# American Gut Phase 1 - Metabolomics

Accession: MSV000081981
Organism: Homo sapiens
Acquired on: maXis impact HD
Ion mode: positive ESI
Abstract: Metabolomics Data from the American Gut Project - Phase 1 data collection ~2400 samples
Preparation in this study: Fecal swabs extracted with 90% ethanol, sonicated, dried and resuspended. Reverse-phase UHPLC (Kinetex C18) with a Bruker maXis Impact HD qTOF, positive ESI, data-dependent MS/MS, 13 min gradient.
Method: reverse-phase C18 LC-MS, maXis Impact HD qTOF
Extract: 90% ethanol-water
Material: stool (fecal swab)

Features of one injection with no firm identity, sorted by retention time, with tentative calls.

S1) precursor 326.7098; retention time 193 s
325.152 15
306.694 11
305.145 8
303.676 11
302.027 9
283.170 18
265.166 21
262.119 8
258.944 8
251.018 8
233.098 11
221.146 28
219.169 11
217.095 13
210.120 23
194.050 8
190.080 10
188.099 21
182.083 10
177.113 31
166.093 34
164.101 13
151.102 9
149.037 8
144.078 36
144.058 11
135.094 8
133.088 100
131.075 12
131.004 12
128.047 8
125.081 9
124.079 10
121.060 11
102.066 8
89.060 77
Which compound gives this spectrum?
Low-mass fragments fit 102.066 C3H8N3O+, 89.060 C4H9O2+. No confident formula. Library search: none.

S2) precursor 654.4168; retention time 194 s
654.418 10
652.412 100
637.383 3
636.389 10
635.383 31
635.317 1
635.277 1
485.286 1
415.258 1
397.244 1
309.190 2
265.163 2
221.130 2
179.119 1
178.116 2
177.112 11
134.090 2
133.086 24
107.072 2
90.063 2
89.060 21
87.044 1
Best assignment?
Ion formula probably C28H62NO15+. What was isolated is the M+2 isotope of that ion. (p = 0.58)

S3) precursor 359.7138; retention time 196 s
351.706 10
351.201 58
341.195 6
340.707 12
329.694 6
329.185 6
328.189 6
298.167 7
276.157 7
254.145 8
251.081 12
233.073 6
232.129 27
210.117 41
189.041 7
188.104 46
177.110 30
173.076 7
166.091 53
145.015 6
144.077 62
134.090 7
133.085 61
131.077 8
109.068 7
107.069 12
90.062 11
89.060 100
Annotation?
Low-mass fragments fit 144.077 C5H10N3O2+, 89.060 C4H9O2+. No confident formula. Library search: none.

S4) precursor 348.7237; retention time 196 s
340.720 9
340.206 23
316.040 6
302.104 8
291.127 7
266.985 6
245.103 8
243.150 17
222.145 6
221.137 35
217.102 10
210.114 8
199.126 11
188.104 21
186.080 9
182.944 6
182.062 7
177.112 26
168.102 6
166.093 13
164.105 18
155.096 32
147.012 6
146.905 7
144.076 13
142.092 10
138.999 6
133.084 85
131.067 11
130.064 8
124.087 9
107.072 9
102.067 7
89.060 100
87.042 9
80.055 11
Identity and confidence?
Low-mass fragments fit 144.076 C5H10N3O2+, 89.060 C4H9O2+. No confident formula. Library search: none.

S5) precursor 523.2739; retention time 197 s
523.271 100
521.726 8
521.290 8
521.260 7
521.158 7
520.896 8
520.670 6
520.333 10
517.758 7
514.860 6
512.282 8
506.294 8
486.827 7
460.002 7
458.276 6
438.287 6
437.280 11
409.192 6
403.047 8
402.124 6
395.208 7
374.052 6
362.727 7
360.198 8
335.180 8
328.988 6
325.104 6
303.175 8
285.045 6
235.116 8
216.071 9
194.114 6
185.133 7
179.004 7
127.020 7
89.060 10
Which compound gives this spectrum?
Ion formula probably C22H44NaO12+. This ion alone may not settle the call.

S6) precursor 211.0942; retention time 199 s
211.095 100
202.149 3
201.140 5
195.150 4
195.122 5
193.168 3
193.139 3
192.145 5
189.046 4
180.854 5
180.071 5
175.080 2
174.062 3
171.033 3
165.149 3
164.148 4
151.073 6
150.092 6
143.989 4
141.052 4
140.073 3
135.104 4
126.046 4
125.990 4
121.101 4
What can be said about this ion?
Composition C9H16NaO4+; not identified further. This ion alone may not settle the call.

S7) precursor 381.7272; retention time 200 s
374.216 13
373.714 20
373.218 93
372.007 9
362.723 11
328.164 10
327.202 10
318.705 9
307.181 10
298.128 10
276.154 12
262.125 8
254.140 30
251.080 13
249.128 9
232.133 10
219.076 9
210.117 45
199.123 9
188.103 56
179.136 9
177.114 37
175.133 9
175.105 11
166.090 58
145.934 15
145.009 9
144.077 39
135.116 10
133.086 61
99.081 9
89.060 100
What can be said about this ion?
Low-mass fragments fit 135.116 C10H15+, 133.086 C6H13O3+, 89.060 C4H9O2+. No confident formula. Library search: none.

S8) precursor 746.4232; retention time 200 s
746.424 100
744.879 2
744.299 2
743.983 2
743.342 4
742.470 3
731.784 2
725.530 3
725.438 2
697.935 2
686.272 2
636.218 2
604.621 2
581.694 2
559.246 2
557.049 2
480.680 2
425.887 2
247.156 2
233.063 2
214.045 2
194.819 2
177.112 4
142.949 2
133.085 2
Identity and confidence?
Ion formula probably C32H66NaO17+. What was isolated is the M+1 isotope of that ion.

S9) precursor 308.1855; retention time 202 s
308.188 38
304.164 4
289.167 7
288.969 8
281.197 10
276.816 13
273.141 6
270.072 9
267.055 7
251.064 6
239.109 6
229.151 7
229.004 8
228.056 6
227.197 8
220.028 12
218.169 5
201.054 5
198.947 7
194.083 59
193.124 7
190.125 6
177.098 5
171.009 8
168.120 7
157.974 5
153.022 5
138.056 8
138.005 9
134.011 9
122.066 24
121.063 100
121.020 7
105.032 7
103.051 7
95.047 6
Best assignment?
Ion formula probably C17H26NO4+. This scan alone may not settle the call.

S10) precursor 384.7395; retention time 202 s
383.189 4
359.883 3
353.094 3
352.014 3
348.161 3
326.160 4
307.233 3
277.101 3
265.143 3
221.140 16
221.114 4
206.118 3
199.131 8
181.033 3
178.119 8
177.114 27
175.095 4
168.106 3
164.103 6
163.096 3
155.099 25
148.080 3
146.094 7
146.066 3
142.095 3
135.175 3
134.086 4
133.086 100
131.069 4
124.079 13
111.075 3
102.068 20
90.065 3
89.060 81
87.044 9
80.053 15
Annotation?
Low-mass fragments fit 133.086 C6H13O3+, 89.060 C4H9O2+, 87.044 C4H7O2+. No confident formula. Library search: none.

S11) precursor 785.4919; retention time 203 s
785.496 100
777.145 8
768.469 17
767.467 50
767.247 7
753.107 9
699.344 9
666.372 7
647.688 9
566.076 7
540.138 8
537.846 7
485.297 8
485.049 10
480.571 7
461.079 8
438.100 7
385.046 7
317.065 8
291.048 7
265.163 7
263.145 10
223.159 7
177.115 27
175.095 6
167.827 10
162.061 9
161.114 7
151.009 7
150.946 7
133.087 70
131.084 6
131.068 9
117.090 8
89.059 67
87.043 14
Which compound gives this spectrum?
Ion formula probably C34H74NO18+. What was isolated is the M+1 isotope of that ion.

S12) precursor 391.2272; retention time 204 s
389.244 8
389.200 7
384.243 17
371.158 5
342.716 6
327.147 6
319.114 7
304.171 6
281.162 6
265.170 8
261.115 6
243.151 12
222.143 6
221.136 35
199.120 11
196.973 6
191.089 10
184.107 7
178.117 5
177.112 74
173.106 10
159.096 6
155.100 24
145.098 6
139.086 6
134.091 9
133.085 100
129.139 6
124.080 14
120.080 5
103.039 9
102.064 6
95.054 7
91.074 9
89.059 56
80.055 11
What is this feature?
Reads as magnesium adduct ion (MgC14H36N2O7Na+). (p = 0.58)

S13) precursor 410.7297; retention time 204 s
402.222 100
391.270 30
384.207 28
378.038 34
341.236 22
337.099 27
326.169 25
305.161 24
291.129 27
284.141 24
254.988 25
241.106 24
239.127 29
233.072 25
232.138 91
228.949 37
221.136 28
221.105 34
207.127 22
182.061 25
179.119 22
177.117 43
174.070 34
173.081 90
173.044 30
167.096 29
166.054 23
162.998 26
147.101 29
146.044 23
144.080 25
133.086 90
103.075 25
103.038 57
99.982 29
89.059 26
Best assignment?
Low-mass fragments fit 144.080 C10H10N+, 133.086 C6H13O3+, 103.075 C5H11O2+, 89.059 C4H9O2+. No confident formula. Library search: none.

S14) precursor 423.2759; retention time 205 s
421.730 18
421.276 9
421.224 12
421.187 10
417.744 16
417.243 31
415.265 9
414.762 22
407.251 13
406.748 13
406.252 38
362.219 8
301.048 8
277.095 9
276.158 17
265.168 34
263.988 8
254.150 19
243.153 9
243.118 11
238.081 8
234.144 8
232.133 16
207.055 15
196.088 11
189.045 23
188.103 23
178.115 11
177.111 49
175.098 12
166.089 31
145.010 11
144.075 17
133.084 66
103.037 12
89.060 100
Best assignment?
Ion formula probably C24H39O6+. This scan alone may not settle the call. Much of the strong signal is not assigned to this ion.

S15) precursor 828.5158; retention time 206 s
828.520 100 C36H78NO19+ (precursor)
826.478 7
826.334 5
812.490 7
811.497 10
779.462 7 C35H71O18+ (CH7NO lost)
770.026 5
763.618 8
747.016 6
692.345 6
685.001 7
684.353 5
591.015 8
567.184 5
536.551 6
533.041 8
468.148 5
412.127 5
412.009 5
370.082 5 C8H20NO15+
335.097 4 C13H19O10+
333.249 5
324.158 4 C20H22NO3+
319.099 4
309.181 4
247.934 6
221.142 8
177.115 5
175.094 4
175.069 8
133.086 57 C6H13O3+ from *CCOCCOCCO
105.070 5 C8H9+
89.059 16 C4H9O2+ from *CCOCCO
88.046 5
87.045 15 C4H7O2+
84.082 5
Best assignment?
Likely OCCOCCOCCOCCOCCOCCOCCOCCOCCOCCOCCOCCOCCOCCOCCOCCOCCOCCO (C36H74O19, [M+NH4]+). (p = 0.73).
Chance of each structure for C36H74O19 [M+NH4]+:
OCCOCCOCCOCCOCCOCCOCCOCCOCCOCCOCCOCCOCCOCCOCCOCCOCCOCCO, p=73%
other, p=27%

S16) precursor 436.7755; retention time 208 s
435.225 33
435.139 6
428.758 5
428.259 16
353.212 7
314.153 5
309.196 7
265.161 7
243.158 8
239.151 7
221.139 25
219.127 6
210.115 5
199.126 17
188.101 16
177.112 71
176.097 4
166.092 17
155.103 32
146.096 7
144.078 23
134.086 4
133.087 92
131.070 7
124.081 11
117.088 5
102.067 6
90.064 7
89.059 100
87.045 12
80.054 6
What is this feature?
Low-mass fragments fit 146.096 C10H12N+, 131.070 C6H11O3+, 89.059 C4H9O2+. No confident formula. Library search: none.
